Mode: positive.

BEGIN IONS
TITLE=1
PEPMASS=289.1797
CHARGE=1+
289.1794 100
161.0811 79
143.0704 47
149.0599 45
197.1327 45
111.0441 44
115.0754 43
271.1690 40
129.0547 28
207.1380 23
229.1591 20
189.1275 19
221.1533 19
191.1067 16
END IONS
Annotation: The ion is C18H25O3+. Retention time: 540 s.
Peaks: 111.0441 = C6H7O2+ | 115.0754 = C6H11O2+ | 129.0547 = C6H9O3+ | 143.0704 = C7H11O3+ | 149.0599 = C9H9O2+ | 189.1275 = C13H17O+ | 191.1067 = C12H15O2+ (C6H10O lost) | 197.1327 = C15H17+ (C3H8O3 lost) | 207.1380 = C13H19O2+ (C5H6O lost) | 221.1533 = C14H21O2+ (C4H4O lost) | 229.1591 = C16H21O+ (C2H4O2 lost) | 271.1690 = C18H23O2+ (H2O lost) | 289.1794 = C18H25O3+ precursor

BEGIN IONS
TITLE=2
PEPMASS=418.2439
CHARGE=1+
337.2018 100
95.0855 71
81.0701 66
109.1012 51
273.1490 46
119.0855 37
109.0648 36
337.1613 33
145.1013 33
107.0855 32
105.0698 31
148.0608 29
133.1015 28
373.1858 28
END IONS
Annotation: Best ion formula, uncertain: C20H36NO8+. Retention time: 541 s.
Peaks: 81.0701 = C6H9+ | 95.0855 = C7H11+ | 105.0698 = C8H9+ | 107.0855 = C8H11+ | 109.0648 = C7H9O+ | 109.1012 = C8H13+ | 119.0855 = C9H11+ | 133.1015 = C10H13+ | 145.1013 = C11H13+ | 273.1490 = C17H21O3+ | 337.2018 = C19H29O5+ (CH7NO3 lost) | 373.1858 = C18H29O8+ (C2H7N lost)

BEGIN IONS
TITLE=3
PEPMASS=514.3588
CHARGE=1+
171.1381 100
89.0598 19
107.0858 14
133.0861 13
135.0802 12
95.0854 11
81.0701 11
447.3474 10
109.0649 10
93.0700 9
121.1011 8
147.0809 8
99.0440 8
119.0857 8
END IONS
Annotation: Likely formula C24H48O10 ([M+NH4]+, ion C24H52NO10+). A better scan would help confirm this. Retention time: 542 s.
Peaks: 81.0701 = C6H9+ | 89.0598 = C4H9O2+ | 93.0700 = C7H9+ | 95.0854 = C7H11+ | 99.0440 = C5H7O2+ | 107.0858 = C8H11+ | 109.0649 = C7H9O+ | 119.0857 = C9H11+ | 121.1011 = C9H13+ | 133.0861 = C6H13O3+ | 135.0802 = C9H11O+ | 147.0809 = C10H11O+ | 171.1381 = C10H19O2+

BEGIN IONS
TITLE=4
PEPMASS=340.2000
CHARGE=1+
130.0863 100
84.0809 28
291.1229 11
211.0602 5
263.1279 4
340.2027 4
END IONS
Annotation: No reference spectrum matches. Formula: undetermined. By mass alone: 130.0863 C6H12NO2+, 84.0809 C5H10N+. Retention time: 542 s.

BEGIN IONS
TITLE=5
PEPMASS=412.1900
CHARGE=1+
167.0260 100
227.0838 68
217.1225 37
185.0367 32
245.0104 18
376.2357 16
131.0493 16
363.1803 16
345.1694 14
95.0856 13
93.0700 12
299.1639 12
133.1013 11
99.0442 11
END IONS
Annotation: Likely formula C21H27ClO5 ([M+NH4]+, ion C21H31ClNO5+). Retention time: 544 s.
Peaks: 93.0700 = C7H9+ | 95.0856 = C7H11+ | 99.0442 = C5H7O2+ | 131.0493 = C9H7O+ | 133.1013 = C10H13+ | 167.0260 = C9H8ClO+ | 185.0367 = C9H10ClO2+ | 217.1225 = C14H17O2+ | 227.0838 = C12H16ClO2+ | 299.1639 = C19H23O3+ | 345.1694 = C17H28ClNO4+•

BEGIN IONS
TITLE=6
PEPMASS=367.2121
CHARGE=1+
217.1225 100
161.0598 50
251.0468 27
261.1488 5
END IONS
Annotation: Likely formula C20H30O6 ([M+H]+, ion C20H31O6+). Retention time: 545 s.
Peaks: 161.0598 = C10H9O2+ | 217.1225 = C14H17O2+ | 261.1488 = C16H21O3+

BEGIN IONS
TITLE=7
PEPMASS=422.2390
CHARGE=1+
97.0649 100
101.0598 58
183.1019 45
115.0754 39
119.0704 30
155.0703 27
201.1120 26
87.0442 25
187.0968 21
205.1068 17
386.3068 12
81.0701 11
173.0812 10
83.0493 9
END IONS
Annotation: Likely formula C19H32O9 ([M+NH4]+, ion C19H36NO9+). A better scan would help confirm this. Retention time: 546 s.
Peaks: 81.0701 = C6H9+ | 83.0493 = C5H7O+ | 87.0442 = C4H7O2+ | 97.0649 = C6H9O+ | 101.0598 = C5H9O2+ | 115.0754 = C6H11O2+ | 119.0704 = C5H11O3+ | 155.0703 = C8H11O3+ | 173.0812 = C8H13O4+ | 183.1019 = C10H15O3+ | 187.0968 = C9H15O4+ | 201.1120 = C10H17O4+ | 205.1068 = C9H17O5+

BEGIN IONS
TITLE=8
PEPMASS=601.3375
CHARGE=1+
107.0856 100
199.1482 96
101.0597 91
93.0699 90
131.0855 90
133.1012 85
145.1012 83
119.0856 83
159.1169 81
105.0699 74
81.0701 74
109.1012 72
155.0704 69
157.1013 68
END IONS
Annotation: Best ion formula, uncertain: C34H49O9+. Retention time: 548 s.
Peaks: 81.0701 = C6H9+ | 93.0699 = C7H9+ | 101.0597 = C5H9O2+ | 105.0699 = C8H9+ | 107.0856 = C8H11+ | 109.1012 = C8H13+ | 119.0856 = C9H11+ | 131.0855 = C10H11+ | 133.1012 = C10H13+ | 145.1012 = C11H13+ | 155.0704 = C8H11O3+ | 157.1013 = C12H13+ | 159.1169 = C12H15+ | 199.1482 = C15H19+

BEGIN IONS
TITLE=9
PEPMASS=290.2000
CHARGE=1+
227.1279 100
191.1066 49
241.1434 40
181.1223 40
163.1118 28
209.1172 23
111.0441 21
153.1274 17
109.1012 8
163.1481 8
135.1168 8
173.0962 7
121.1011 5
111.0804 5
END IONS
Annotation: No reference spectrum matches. Formula: undetermined. By mass alone: 153.1274 C10H17O+, 111.0804 C7H11O+, 109.1012 C8H13+. Retention time: 548 s.

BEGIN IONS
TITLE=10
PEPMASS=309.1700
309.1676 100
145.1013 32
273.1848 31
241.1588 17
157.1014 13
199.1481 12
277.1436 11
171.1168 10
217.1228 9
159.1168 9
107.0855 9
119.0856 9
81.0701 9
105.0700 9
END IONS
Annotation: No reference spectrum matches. Formula: undetermined. Precursor loses CH4O to 277.1436. By mass alone: 171.1168 C13H15+, 159.1168 C12H15+, 157.1014 C12H13+, 145.1013 C11H13+, 119.0856 C9H11+, 107.0855 C8H11+, 105.0700 C8H9+, 81.0701 C6H9+. Retention time: 548 s.

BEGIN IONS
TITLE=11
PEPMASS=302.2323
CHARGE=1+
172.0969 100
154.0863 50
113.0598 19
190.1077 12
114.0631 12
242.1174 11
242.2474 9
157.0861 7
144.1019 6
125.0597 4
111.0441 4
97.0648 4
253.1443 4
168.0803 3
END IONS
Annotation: Likely formula C16H31NO4 ([M+H]+, ion C16H32NO4+). Retention time: 549 s.
Peaks: 97.0648 = C6H9O+ | 111.0441 = C6H7O2+ | 113.0598 = C6H9O2+ | 125.0597 = C7H9O2+ | 144.1019 = C7H14NO2+ | 154.0863 = C8H12NO2+ | 157.0861 = C8H13O3+ | 172.0969 = C8H14NO3+ | 190.1077 = C8H16NO4+

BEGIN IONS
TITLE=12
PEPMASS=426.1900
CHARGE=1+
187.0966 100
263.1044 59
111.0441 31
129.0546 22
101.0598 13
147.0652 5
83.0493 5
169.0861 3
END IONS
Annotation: Likely formula C18H29ClO8 ([M+NH4]+, ion C18H33ClNO8+). This ion alone may not settle the call. Retention time: 551 s.
Peaks: 83.0493 = C5H7O+ | 101.0598 = C5H9O2+ | 111.0441 = C6H7O2+ | 129.0546 = C6H9O3+ | 147.0652 = C6H11O4+ | 187.0966 = C9H15O4+ | 263.1044 = C12H20ClO4+

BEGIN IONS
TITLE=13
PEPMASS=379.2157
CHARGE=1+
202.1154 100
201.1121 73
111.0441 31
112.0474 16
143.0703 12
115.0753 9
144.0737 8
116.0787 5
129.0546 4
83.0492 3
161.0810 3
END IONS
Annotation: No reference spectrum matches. Formula: undetermined. By mass alone: 143.0703 C7H11O3+, 115.0753 C6H11O2+, 111.0441 C6H7O2+. Retention time: 551 s.

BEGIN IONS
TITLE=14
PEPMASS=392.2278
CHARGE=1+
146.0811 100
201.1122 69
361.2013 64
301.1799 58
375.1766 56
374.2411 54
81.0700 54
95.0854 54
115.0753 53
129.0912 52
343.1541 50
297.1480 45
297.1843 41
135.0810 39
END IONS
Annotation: Best ion formula, uncertain: C18H34NO8+. Retention time: 552 s.
Peaks: 81.0700 = C6H9+ | 95.0854 = C7H11+ | 115.0753 = C6H11O2+ | 129.0912 = C7H13O2+ | 135.0810 = C9H11O+ | 201.1122 = C10H17O4+

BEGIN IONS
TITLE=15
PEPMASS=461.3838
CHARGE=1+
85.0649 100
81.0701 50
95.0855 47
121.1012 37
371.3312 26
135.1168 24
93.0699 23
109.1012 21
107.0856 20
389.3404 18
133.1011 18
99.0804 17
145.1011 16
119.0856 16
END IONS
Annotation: Likely formula C26H52O6 ([M+H]+, ion C26H53O6+). Retention time: 554 s.
Peaks: 81.0701 = C6H9+ | 85.0649 = C5H9O+ | 93.0699 = C7H9+ | 95.0855 = C7H11+ | 99.0804 = C6H11O+ | 107.0856 = C8H11+ | 109.1012 = C8H13+ | 119.0856 = C9H11+ | 121.1012 = C9H13+ | 133.1011 = C10H13+ | 135.1168 = C10H15+ | 145.1011 = C11H13+ | 371.3312 = C26H43O+ (H10O5 lost)
Chance of each structure for C26H52O6 [M+H]+: 2,16,17,21-tetrahydroxyhexacosanoic acid, CCCCCC(O)CCCC(O)C(O)CCCCCCCCCCCCCC(O)C(=O)O: 0.10 | [1,2,2,3,3-pentakis(hydroxymethyl)cycloicosyl]methanol, OCC1(CO)CCCCCCCCCCCCCCCCCC(CO)(CO)C1(CO)CO: 0.03 | none of these: 0.87

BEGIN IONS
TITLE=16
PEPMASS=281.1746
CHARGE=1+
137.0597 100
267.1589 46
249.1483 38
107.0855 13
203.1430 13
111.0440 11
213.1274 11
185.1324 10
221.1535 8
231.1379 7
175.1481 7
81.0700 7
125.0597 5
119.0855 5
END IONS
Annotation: Likely formula C16H24O4 ([M+H]+, ion C16H25O4+). Retention time: 554 s.
Peaks: 81.0700 = C6H9+ | 107.0855 = C8H11+ | 111.0440 = C6H7O2+ | 119.0855 = C9H11+ | 125.0597 = C7H9O2+ | 137.0597 = C8H9O2+ | 175.1481 = C13H19+ | 185.1324 = C14H17+ (C2H8O4 lost) | 203.1430 = C14H19O+ (C2H6O3 lost) | 213.1274 = C15H17O+ (CH8O3 lost) | 221.1535 = C14H21O2+ (C2H4O2 lost) | 231.1379 = C15H19O2+ (CH6O2 lost) | 249.1483 = C15H21O3+ (CH4O lost) | 267.1589 = C15H23O4+ (CH2 lost)

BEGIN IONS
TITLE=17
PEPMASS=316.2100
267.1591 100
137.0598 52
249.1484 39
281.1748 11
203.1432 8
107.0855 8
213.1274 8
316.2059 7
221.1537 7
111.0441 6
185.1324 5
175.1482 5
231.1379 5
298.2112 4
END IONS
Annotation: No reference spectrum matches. Formula: undetermined. By mass alone: 111.0441 C6H7O2+, 107.0855 C8H11+. Retention time: 555 s.

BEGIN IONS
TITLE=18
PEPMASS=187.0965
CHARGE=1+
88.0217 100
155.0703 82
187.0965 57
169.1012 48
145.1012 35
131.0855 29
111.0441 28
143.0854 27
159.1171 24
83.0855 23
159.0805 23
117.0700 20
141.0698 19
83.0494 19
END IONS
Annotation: The ion is C9H15O4+. Retention time: 557 s.

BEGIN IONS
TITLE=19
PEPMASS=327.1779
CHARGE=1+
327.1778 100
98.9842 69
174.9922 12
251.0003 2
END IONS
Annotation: Tentatively 6-oxo-6-[2-(2-pentoxyethoxy)ethoxy]hexanoic acid, CCCCCOCCOCCOC(=O)CCCCC(=O)O or a related isomer (C15H28O6, [M+Na]+). This ion alone may not settle the call. Retention time: 559 s.

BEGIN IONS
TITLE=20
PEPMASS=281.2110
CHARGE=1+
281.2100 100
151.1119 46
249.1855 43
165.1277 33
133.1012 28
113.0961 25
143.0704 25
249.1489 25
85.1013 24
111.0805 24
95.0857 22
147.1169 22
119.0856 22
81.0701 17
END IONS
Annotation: Likely formula C17H28O3 ([M+H]+, ion C17H29O3+). Retention time: 560 s.
Peaks: 81.0701 = C6H9+ | 85.1013 = C6H13+ | 95.0857 = C7H11+ | 111.0805 = C7H11O+ | 113.0961 = C7H13O+ | 119.0856 = C9H11+ | 133.1012 = C10H13+ | 143.0704 = C7H11O3+ | 147.1169 = C11H15+ | 151.1119 = C10H15O+ | 165.1277 = C11H17O+ | 249.1855 = C16H25O2+ (CH4O lost) | 281.2100 = C17H29O3+ precursor

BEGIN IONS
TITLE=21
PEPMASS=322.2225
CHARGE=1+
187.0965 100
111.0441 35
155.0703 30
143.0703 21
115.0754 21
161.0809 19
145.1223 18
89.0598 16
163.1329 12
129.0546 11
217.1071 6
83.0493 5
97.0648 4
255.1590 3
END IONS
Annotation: The ion is C15H32NO6+. Retention time: 561 s.
Peaks: 83.0493 = C5H7O+ | 89.0598 = C4H9O2+ | 111.0441 = C6H7O2+ | 115.0754 = C6H11O2+ | 129.0546 = C6H9O3+ | 143.0703 = C7H11O3+ | 145.1223 = C8H17O2+ | 155.0703 = C8H11O3+ | 161.0809 = C7H13O4+ | 163.1329 = C8H19O3+

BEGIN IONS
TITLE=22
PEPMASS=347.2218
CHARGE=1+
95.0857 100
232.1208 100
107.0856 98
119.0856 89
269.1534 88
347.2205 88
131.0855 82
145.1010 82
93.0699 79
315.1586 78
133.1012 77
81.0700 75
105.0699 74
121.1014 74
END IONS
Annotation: Likely formula C21H30O4 ([M+H]+, ion C21H31O4+). Retention time: 569 s.
Peaks: 81.0700 = C6H9+ | 93.0699 = C7H9+ | 95.0857 = C7H11+ | 105.0699 = C8H9+ | 107.0856 = C8H11+ | 119.0856 = C9H11+ | 121.1014 = C9H13+ | 131.0855 = C10H11+ | 133.1012 = C10H13+ | 145.1010 = C11H13+ | 269.1534 = C18H21O2+ (C3H10O2 lost) | 347.2205 = C21H31O4+ precursor
Chance of each structure for C21H30O4 [M+H]+: C=C1C(=O)C23CCC1CC2C12CCCC(C)(COC1OC)C2CC3O: 0.16 | C=C1CC23CCC(C(=C)C)C(C)(CCC(=O)OC)C2CC1C(O)C3=O: 0.06 | none of these: 0.78

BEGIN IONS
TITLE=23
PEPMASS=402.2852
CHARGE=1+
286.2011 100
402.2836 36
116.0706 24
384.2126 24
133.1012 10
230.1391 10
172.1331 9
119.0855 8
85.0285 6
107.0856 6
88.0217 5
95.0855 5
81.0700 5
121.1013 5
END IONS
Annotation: Best ion formula, uncertain: C21H40NO6+. Retention time: 570 s.
Peaks: 81.0700 = C6H9+ | 85.0285 = C4H5O2+ | 95.0855 = C7H11+ | 107.0856 = C8H11+ | 116.0706 = C5H10NO2+ | 119.0855 = C9H11+ | 121.1013 = C9H13+ | 133.1012 = C10H13+ | 172.1331 = C9H18NO2+ | 230.1391 = C11H20NO4+ | 286.2011 = C15H28NO4+ | 402.2836 = C21H40NO6+ precursor

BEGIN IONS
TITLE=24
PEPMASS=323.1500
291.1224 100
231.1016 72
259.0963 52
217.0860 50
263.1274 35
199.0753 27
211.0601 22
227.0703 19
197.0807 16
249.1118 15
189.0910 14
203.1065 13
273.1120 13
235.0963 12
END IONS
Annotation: Tentatively COC(=O)CCC(C)=CCC1=C(C)C(=O)C(OC)=C(OC)C1=O or a related isomer (C17H22O6, [M+H]+). Retention time: 571 s.
Peaks: 189.0910 = C12H13O2+ | 197.0807 = C10H13O4+ | 203.1065 = C13H15O2+ | 211.0601 = C10H11O5+ | 217.0860 = C13H13O3+ | 227.0703 = C14H11O3+ (C3H12O3 lost) | 231.1016 = C14H15O3+ (C3H8O3 lost) | 235.0963 = C13H15O4+ (C4H8O2 lost) | 249.1118 = C14H17O4+ (C3H6O2 lost) | 259.0963 = C15H15O4+ (C2H8O2 lost) | 263.1274 = C15H19O4+ (C2H4O2 lost) | 273.1120 = C16H17O4+ (CH6O2 lost) | 291.1224 = C16H19O5+ (CH4O lost)
Chance of each structure for C17H22O6 [M+H]+: COC(=O)CCC(C)=CCC1=C(C)C(=O)C(OC)=C(OC)C1=O: 0.35 | COC(=O)C1CCC(C2=C(C)C(=O)C(OC)=C(OC)C2=O)CC1: 0.03 | none of these: 0.62

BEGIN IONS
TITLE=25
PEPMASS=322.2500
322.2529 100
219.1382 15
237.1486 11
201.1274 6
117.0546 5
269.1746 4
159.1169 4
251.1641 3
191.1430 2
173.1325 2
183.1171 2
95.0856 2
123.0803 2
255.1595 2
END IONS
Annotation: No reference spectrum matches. Tentative formulas, best first: C16H37NO3P+, score 0.11. By mass alone: 173.1325 C13H17+, 159.1169 C12H15+, 123.0803 C8H11O+, 117.0546 C5H9O3+, 95.0856 C7H11+. Retention time: 571 s.

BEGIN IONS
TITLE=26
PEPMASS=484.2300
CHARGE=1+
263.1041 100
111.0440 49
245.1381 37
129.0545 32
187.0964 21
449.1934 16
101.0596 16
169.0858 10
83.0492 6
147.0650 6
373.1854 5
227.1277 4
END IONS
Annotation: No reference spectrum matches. Tentative formulas, best first: C20H39NO10P+, score 0.17. Precursor loses H2O + NH3 to 449.1934. By mass alone: 147.0650 C6H11O4+, 129.0545 C6H9O3+, 111.0440 C6H7O2+, 101.0596 C5H9O2+, 83.0492 C5H7O+. Retention time: 572 s.

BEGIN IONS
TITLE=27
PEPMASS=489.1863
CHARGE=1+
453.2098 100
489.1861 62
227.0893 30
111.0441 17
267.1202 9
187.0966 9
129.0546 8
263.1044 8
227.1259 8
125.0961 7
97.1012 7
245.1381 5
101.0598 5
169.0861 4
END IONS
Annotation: Likely formula C21H35ClO9 ([M+Na]+, ion C21H35ClNaO9+). Retention time: 572 s.
Peaks: 97.1012 = C7H13+ | 101.0598 = C5H9O2+ | 111.0441 = C6H7O2+ | 125.0961 = C8H13O+ | 129.0546 = C6H9O3+ | 187.0966 = C9H15O4+ | 227.0893 = C9H16NaO5+ | 227.1259 = C10H20NaO4+ | 245.1381 = C12H21O5+ | 267.1202 = C12H20NaO5+ | 453.2098 = C21H34NaO9+ (HCl lost) | 489.1861 = C21H35ClNaO9+ precursor

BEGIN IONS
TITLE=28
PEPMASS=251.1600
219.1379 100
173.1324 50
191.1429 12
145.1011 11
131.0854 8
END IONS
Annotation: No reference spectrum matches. Formula: undetermined. Retention time: 575 s.

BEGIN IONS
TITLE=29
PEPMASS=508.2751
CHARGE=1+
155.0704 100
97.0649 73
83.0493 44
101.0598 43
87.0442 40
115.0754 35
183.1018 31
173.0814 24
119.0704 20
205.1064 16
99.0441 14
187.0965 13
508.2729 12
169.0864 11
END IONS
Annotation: Best ion formula, uncertain: C23H42NO11+. Retention time: 576 s.
Peaks: 83.0493 = C5H7O+ | 87.0442 = C4H7O2+ | 97.0649 = C6H9O+ | 99.0441 = C5H7O2+ | 101.0598 = C5H9O2+ | 115.0754 = C6H11O2+ | 119.0704 = C5H11O3+ | 155.0704 = C8H11O3+ | 169.0864 = C9H13O3+ | 173.0814 = C8H13O4+ | 183.1018 = C10H15O3+ | 187.0965 = C9H15O4+ | 205.1064 = C9H17O5+ | 508.2729 = C23H42NO11+ precursor

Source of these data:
Source given for the study: environmental samples
Acquired on: Q Exactive
Preparation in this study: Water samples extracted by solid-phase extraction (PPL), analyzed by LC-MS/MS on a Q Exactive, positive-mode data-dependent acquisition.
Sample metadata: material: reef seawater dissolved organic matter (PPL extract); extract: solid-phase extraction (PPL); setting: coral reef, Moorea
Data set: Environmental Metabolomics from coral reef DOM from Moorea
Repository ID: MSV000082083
